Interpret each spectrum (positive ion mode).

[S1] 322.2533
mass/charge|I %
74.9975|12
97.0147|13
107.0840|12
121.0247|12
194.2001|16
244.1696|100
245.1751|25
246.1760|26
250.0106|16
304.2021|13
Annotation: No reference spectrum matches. Formula: undetermined. Retention time: 5.1 min.

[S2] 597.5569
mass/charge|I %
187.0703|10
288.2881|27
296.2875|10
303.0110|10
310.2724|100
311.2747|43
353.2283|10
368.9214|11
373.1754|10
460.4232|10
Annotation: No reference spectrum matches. Candidate ion formulas, none certain: C36H73N2O4+ (score 0.44, explains 50%). Retention time: 5.4 min.

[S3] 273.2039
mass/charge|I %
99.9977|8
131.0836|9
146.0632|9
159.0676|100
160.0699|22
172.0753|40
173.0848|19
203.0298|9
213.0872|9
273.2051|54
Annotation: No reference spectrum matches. Formula: undetermined. Retention time: 5.6 min.

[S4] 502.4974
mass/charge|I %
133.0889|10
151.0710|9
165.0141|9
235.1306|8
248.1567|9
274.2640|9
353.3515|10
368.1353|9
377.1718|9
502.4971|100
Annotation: Ion formula probably C32H65NNaO+. Another ion of the same compound would help confirm this. Retention time: 9.9 min.

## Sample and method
Species named by the depositors: Pseudomonas aeruginosa group
Acquired on: maXis
Study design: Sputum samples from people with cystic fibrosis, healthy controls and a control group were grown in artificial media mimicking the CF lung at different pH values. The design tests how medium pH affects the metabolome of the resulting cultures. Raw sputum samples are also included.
Health: cystic fibrosis
Material: sputum culture in artificial CF medium
Setting: pH 6.5
Data set: WinCF pH Experiments
